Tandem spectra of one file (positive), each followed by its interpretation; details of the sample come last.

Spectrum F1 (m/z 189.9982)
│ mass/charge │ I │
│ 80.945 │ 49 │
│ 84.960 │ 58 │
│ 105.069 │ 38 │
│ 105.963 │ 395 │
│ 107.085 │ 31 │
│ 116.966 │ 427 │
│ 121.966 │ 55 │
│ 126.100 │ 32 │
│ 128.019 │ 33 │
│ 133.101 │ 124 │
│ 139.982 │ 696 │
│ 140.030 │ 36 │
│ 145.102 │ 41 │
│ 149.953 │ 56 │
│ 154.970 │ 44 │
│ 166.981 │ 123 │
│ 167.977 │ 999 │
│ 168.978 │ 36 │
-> Reads as inorganic or metal-containing ion. Retention time: 94 s.

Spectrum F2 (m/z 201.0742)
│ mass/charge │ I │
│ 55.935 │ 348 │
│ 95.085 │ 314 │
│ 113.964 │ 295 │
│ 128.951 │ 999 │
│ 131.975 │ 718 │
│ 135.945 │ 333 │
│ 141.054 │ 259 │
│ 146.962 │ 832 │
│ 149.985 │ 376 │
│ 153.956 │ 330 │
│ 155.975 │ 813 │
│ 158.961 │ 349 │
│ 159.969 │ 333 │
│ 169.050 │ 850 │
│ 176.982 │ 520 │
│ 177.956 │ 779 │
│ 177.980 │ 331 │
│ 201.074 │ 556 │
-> Reads as inorganic or metal-containing ion. Retention time: 42 s.

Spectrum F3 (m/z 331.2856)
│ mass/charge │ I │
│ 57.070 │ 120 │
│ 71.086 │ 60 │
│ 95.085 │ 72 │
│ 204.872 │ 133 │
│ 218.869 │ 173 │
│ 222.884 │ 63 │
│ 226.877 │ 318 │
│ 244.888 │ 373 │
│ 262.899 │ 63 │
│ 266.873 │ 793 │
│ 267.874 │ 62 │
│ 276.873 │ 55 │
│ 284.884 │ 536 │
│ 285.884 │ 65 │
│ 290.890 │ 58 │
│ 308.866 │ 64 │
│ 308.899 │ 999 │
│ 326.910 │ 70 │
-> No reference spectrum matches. No confident formula. Small ions: 95.085 C7H11+, 71.086 C5H11+, 57.070 C4H9+. Retention time: 32 s.

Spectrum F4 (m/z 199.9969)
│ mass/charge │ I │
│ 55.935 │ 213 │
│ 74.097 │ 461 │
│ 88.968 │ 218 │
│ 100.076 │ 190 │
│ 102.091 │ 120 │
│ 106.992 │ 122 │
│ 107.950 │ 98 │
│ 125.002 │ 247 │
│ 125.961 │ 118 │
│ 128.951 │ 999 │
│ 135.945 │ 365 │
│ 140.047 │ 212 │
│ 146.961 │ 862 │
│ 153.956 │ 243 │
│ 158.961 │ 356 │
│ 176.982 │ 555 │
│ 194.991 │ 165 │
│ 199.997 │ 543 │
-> Reads as inorganic or metal-containing ion. Retention time: 85 s.

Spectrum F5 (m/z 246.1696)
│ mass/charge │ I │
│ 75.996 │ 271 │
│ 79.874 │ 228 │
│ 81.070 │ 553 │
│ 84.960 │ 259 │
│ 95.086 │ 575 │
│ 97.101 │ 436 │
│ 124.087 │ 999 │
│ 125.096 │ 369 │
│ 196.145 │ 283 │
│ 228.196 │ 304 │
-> Composition C12H24NO4+; not identified further. A better scan would help confirm this. Retention time: 42 s.

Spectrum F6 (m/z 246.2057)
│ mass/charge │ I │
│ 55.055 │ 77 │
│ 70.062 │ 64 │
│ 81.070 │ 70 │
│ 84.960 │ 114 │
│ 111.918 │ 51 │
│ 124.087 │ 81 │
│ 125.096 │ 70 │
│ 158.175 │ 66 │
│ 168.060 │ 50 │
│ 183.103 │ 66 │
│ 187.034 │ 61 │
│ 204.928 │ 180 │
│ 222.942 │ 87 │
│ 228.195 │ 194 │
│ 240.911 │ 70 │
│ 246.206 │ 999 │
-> Tentative composition C13H28NO3+. Retention time: 74 s.

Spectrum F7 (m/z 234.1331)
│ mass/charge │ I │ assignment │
│ 53.067 │ 53 │  │
│ 84.960 │ 463 │  │
│ 88.021 │ 114 │  │
│ 111.044 │ 306 │ C6H7O2+ │
│ 129.055 │ 77 │ C6H9O3+ │
│ 129.070 │ 64 │  │
│ 155.071 │ 486 │ C8H11O3+ loss of C2H9NO2 │
│ 170.958 │ 108 │  │
│ 173.081 │ 540 │ C8H13O4+ loss of C2H7NO │
│ 210.950 │ 767 │  │
│ 217.107 │ 999 │ C10H17O5+ loss of NH3 │
│ 228.961 │ 417 │  │
-> [M+NH4]+ of C10H16O5; best candidate, uncertain: Lactone G (AA-DEG), O=C1CCCCC(=O)OCCOCCO1. Retention time: 142 s.
Structure candidates for C10H16O5 [M+NH4]+, most likely first: Lactone G (AA-DEG), O=C1CCCCC(=O)OCCOCCO1: 0.60; not listed: 0.40

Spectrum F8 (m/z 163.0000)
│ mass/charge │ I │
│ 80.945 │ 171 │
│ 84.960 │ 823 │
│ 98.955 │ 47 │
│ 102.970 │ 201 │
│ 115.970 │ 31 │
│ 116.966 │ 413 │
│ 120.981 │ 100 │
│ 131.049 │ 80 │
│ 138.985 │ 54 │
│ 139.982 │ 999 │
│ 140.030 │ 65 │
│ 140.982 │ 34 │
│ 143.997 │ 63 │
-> Reads as inorganic or metal-containing ion. Retention time: 69 s.

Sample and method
Acquired on: Q Exactive
Study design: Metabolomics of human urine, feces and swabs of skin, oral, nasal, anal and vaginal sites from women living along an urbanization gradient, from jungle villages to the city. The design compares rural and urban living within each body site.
Run type: blank
Method: C18 positive ESI, Q Exactive
Data set: Amerindians UrbanizationGradient
